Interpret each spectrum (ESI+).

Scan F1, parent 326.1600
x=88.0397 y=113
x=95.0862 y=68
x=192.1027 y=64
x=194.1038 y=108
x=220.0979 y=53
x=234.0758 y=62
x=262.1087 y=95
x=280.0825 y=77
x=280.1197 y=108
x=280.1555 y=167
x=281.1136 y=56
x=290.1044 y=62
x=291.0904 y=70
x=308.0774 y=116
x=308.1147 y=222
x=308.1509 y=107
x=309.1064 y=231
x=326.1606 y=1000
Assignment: Tentative composition C16H24NO6+. (p = 0.61). tR 1.7 min.
Peak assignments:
326.1606 C16H24NO6+ precursor
308.1509 C16H22NO5+
280.1555 C15H22NO4+
280.1197 C14H18NO5+
262.1087 C14H16NO4+
220.0979 C12H14NO3+
194.1038 C7H16NO5+
192.1027 C11H14NO2+
95.0862 C7H11+
88.0397 C3H6NO2+

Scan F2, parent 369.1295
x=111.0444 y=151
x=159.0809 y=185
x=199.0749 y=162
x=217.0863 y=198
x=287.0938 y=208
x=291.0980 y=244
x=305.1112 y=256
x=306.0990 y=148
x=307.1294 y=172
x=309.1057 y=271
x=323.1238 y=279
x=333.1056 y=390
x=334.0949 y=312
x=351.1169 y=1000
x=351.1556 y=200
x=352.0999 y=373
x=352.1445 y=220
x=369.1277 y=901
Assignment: Low-mass fragments fit 111.0444 C6H7O2+. tR 1.7 min.

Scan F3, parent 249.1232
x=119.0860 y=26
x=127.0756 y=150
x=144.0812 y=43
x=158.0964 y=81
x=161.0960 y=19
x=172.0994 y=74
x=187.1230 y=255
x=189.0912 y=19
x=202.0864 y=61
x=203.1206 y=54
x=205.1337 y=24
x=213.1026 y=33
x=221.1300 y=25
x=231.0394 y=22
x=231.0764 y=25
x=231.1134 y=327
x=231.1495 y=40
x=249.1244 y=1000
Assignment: Likely formula C13H16N2O3 ([M+H]+, ion C13H17N2O3+). (p = 0.84). tR 1.7 min.
Peak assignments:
249.1244 C13H17N2O3+ precursor
231.1134 C13H15N2O2+
221.1300 C12H17N2O2+
213.1026 C13H13N2O+
205.1337 C12H17N2O+
202.0864 C12H12NO2+
189.0912 C12H13O2+
187.1230 C12H15N2+
172.0994 C11H12N2+•
161.0960 C11H13O+
158.0964 C11H12N+
144.0812 C10H10N+
127.0756 C7H11O2+
119.0860 C9H11+

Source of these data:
Source given for the study: environmental samples
Instrument: Q Exactive
Preparation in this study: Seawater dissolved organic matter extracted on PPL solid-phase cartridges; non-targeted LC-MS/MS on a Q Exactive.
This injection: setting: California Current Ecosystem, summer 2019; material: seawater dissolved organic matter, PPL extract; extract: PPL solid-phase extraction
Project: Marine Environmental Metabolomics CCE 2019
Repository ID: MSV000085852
